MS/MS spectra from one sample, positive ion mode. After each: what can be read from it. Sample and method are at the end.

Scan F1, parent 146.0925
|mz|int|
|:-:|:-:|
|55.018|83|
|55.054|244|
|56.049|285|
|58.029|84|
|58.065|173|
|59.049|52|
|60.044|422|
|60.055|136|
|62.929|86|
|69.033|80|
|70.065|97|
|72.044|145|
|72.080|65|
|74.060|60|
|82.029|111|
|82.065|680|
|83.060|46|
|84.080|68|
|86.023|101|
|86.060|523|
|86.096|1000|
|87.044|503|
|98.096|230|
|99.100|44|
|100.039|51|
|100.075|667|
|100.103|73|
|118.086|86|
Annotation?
Ion formula C5H12N3O2+; adduct and structure open. It comes off at 0.9 min.
Peak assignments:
  55.018 C3H3O+ loss of C2H9N3O
  55.054 C4H7+ loss of CH5N3O2
  56.049 C3H6N+ loss of C2H6N2O2
  58.029 C2H4NO+ loss of C3H8N2O
  58.065 C3H8N+ loss of C2H4N2O2
  59.049 C3H7O+ loss of C2H5N3O
  60.044 C2H6NO+ loss of C3H6N2O
  69.033 C4H5O+ loss of CH7N3O
  70.065 C4H8N+ loss of CH4N2O2
  72.044 C3H6NO+ loss of C2H6N2O
  72.080 C4H10N+ loss of CH2N2O2
  74.060 C3H8NO+ loss of C2H4N2O
  82.029 C4H4NO+ loss of CH8N2O
  83.060 C4H7N2+ loss of CH5NO2
  86.023 C3H4NO2+ loss of C2H8N2
  86.060 C4H8NO+ loss of CH4N2O
  87.044 C4H7O2+ loss of CH5N3
  100.039 C4H6NO2+ loss of CH6N2

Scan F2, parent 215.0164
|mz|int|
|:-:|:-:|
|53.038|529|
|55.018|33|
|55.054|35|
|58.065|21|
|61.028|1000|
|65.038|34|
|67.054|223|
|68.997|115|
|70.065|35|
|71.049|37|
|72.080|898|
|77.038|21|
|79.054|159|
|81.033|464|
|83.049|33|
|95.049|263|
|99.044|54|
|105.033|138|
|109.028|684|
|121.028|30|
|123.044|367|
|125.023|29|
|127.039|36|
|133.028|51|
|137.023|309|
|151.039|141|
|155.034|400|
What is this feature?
By mass alone: 81.033 C5H5O+, 61.028 C2H5O2+. Formula: undetermined. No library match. It comes off at 1.0 min.

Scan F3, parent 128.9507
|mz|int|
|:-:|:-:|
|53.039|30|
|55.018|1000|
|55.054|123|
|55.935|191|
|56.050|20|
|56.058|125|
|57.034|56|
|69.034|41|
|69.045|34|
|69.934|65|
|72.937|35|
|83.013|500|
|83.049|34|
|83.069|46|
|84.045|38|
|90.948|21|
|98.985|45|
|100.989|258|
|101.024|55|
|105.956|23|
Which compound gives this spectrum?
Probably not a sample metabolite as such: iron adduct ion, FeC2H3NO2+. This scan alone may not settle the call. It comes off at 0.9 min.

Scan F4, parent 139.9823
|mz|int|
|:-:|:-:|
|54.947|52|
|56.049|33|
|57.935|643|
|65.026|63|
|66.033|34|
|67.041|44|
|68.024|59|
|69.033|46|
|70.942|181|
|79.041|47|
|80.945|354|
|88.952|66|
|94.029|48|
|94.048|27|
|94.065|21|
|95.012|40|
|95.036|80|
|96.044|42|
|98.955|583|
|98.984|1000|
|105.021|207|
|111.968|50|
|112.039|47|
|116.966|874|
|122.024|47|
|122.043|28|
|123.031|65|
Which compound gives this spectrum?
Reads as inorganic or metal-containing ion. It comes off at 1.0 min.

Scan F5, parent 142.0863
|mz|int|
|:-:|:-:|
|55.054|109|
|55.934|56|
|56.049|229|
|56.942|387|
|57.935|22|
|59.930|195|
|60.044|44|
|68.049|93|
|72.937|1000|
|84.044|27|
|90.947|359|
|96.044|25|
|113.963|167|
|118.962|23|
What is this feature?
Best ion formula, uncertain: C7H12NO2+. Some main peaks are unassigned, so the spectrum may be mixed. It comes off at 1.0 min.

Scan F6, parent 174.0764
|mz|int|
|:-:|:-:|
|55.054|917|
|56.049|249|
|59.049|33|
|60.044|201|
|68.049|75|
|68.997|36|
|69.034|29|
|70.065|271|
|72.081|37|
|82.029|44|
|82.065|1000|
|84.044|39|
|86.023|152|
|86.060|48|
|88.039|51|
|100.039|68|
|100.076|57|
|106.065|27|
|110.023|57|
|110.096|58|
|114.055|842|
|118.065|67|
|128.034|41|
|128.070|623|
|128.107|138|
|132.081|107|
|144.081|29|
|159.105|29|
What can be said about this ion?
C7H12NO4+; most likely C7H11NO4 as [M+H]+. No structure assigned. It comes off at 0.9 min.
Peak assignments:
  55.054 C4H7+
  56.049 C3H6N+
  60.044 C2H6NO+
  68.049 C4H6N+
  70.065 C4H8N+
  82.029 C4H4NO+ loss of C3H8O3
  82.065 C5H8N+ loss of C2H4O4
  86.023 C3H4NO2+ loss of C4H8O2
  86.060 C4H8NO+ loss of C3H4O3
  88.039 C3H6NO2+ loss of C4H6O2
  100.039 C4H6NO2+ loss of C3H6O2
  100.076 C5H10NO+ loss of C2H2O3
  110.023 C5H4NO2+ loss of C2H8O2
  114.055 C5H8NO2+ loss of C2H4O2
  128.034 C5H6NO3+ loss of C2H6O
  128.070 C6H10NO2+ loss of CH2O2

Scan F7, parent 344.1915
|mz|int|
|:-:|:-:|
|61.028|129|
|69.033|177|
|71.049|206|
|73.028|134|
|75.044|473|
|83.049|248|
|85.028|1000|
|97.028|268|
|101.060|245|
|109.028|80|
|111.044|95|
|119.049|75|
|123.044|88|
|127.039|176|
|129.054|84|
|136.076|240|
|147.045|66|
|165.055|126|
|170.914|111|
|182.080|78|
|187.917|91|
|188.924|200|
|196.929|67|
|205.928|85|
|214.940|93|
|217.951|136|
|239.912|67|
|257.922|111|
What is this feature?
Tentative formulas, best first: C13H30NO9+, score 0.65. Top candidate: [M+NH4]+ of C13H26O9. Assuming C13H30NO9+: fragment formulas: 129.054 C6H9O3+, 127.039 C6H7O3+, 123.044 C7H7O2+, 119.049 C8H7O+, 111.044 C6H7O2+, 109.028 C6H5O2+, 101.060 C5H9O2+, 97.028 C5H5O2+, 85.028 C4H5O2+, 83.049 C5H7O+, 75.044 C3H7O2+, 73.028 C3H5O2+, 71.049 C4H7O+, 69.033 C4H5O+, 61.028 C2H5O2+. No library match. It comes off at 0.9 min.

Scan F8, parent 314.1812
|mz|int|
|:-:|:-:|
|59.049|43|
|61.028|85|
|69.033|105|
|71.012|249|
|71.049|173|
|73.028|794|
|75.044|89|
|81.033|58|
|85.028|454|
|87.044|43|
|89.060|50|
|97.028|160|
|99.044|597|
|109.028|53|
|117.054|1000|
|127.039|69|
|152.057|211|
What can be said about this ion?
Tentative formulas, best first: C12H28NO8+, score 0.83. Top candidate: [M+NH4]+ of C12H24O8. Assuming C12H28NO8+: fragments: 127.039 C6H7O3+, 117.054 C5H9O3+, 109.028 C6H5O2+, 99.044 C5H7O2+, 97.028 C5H5O2+, 89.060 C4H9O2+, 87.044 C4H7O2+, 85.028 C4H5O2+, 81.033 C5H5O+, 75.044 C3H7O2+, 73.028 C3H5O2+, 71.049 C4H7O+, 71.012 C3H3O2+, 69.033 C4H5O+, 61.028 C2H5O2+, 59.049 C3H7O+. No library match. It comes off at 0.9 min.

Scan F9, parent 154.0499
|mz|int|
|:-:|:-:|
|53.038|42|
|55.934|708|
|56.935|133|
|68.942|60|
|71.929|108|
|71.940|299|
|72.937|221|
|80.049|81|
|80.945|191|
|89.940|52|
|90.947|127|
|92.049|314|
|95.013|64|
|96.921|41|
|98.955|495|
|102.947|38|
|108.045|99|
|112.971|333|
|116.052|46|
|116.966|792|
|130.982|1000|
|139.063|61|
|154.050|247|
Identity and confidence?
C7H8NO3+; most likely C7H7NO3 as [M+H]+. No structure assigned. Some main peaks are unassigned, so the spectrum may be mixed. It comes off at 1.0 min.

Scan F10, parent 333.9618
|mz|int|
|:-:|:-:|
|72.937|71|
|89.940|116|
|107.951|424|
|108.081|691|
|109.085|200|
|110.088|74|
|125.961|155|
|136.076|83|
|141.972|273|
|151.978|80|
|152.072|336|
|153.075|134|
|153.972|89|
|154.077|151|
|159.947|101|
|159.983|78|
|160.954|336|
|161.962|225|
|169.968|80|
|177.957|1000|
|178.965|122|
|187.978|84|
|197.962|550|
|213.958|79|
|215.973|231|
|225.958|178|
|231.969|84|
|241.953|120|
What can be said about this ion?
Reads as inorganic or metal-containing ion. It comes off at 0.9 min.

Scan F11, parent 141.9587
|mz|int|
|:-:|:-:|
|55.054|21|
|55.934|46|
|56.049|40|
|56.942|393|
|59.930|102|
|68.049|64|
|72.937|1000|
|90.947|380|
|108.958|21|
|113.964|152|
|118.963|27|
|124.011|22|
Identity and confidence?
Reads as inorganic or metal-containing ion. It comes off at 1.0 min.

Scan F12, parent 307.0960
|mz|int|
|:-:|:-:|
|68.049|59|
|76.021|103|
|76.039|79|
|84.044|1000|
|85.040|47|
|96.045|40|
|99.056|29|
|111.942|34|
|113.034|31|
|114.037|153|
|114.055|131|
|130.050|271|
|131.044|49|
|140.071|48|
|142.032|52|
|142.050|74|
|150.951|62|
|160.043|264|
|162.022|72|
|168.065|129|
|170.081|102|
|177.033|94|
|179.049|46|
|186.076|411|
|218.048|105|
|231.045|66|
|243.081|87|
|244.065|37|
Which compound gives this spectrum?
C11H19N2O6S+; most likely C11H18N2O6S as [M+H]+. No structure assigned. It comes off at 0.9 min.
Peak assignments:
  68.049 C4H6N+
  76.021 C2H6NS+
  76.039 C2H6NO2+
  84.044 C4H6NO+
  85.040 C3H5N2O+
  114.037 C5H8NS+
  114.055 C5H8NO2+
  130.050 C5H8NO3+
  131.044 C4H7N2O3+
  140.071 C7H10NO2+
  142.032 C6H8NOS+
  142.050 C6H8NO3+
  160.043 C6H10NO2S+
  162.022 C5H8NO3S+
  168.065 C8H10NO3+
  170.081 C8H12NO3+
  177.033 C5H9N2O3S+
  179.049 C5H11N2O3S+
  186.076 C8H12NO4+
  218.048 C8H12NO4S+ loss of C3H7NO2

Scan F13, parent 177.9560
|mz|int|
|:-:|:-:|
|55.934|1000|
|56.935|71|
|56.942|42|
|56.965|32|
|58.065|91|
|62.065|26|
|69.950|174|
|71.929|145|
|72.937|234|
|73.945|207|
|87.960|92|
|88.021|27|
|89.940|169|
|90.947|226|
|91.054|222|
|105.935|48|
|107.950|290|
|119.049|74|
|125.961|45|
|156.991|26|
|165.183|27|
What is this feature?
Reads as inorganic or metal-containing ion. It comes off at 1.0 min.

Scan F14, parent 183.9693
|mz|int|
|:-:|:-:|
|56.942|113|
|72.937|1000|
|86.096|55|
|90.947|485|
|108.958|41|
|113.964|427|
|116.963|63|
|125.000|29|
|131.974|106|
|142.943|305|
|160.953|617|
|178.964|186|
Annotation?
Reads as inorganic or metal-containing ion. It comes off at 0.9 min.

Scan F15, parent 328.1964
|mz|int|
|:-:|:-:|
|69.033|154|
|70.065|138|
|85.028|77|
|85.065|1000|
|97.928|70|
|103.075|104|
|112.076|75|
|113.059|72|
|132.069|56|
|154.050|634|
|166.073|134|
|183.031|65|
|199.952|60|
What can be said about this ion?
By mass alone: 113.059 C6H9O2+, 112.076 C6H10NO+, 103.075 C5H11O2+, 85.065 C5H9O+, 85.028 C4H5O2+, 70.065 C4H8N+, 69.033 C4H5O+. Formula: undetermined. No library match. It comes off at 1.0 min.

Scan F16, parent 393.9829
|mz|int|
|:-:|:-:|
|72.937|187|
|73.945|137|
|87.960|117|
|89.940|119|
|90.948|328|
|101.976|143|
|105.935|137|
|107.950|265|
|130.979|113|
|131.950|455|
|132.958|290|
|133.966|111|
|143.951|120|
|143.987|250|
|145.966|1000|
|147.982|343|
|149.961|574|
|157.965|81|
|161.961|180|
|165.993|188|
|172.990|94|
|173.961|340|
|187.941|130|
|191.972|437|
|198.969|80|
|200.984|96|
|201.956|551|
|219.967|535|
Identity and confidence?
Reads as inorganic or metal-containing ion. It comes off at 1.0 min.

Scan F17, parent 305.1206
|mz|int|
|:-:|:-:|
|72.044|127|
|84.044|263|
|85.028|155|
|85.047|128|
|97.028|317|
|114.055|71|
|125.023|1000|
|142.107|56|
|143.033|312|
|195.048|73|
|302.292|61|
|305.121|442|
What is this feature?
By mass alone: 125.023 C6H5O3+, 114.055 C5H8NO2+, 97.028 C5H5O2+, 85.028 C4H5O2+, 84.044 C4H6NO+, 72.044 C3H6NO+. Commonly read as 84.044 (glutamate or glutamine fragment), though other structures fit. Formula: undetermined. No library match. It comes off at 1.0 min.

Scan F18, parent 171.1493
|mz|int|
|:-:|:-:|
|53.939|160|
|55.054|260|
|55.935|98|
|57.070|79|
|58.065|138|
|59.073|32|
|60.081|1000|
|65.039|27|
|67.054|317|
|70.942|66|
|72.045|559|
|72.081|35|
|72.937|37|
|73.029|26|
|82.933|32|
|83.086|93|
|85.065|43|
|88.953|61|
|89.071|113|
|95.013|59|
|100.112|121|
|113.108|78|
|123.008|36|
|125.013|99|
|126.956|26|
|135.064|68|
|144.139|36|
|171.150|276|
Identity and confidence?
C9H19N2O+; most likely C9H19N2O as [M]+. No structure assigned. It comes off at 1.0 min.
Peak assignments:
  55.054 C4H7+
  57.070 C4H9+
  58.065 C3H8N+
  60.081 C3H10N+
  67.054 C5H7+
  72.045 C3H6NO+ loss of C6H13N
  83.086 C6H11+ loss of C3H8N2O
  85.065 C5H9O+ loss of C4H10N2
  89.071 C3H9N2O+ loss of C6H10
  100.112 C6H14N+ loss of C3H5NO
  113.108 C6H13N2+ loss of C3H6O
  171.150 C9H19N2O+ (precursor)

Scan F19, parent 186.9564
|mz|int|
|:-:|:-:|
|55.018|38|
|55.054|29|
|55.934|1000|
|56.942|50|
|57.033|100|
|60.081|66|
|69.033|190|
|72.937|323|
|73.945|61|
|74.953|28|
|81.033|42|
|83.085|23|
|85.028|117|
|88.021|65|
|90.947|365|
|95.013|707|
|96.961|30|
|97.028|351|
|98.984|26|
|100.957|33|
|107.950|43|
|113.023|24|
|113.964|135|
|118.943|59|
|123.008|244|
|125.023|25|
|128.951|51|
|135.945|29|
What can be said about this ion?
Reads as inorganic or metal-containing ion. This scan alone may not settle the call. It comes off at 1.0 min.

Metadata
Source: Piper
Mass spectrometer: Orbitrap ID-X
Preparation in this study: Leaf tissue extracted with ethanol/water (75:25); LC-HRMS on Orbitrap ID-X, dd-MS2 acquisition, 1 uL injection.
Extract: ethanol/water 75:25
Method: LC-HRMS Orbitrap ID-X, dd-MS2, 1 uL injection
Material: leaf
Dataset: Piper Plants LC-HRMS Screening
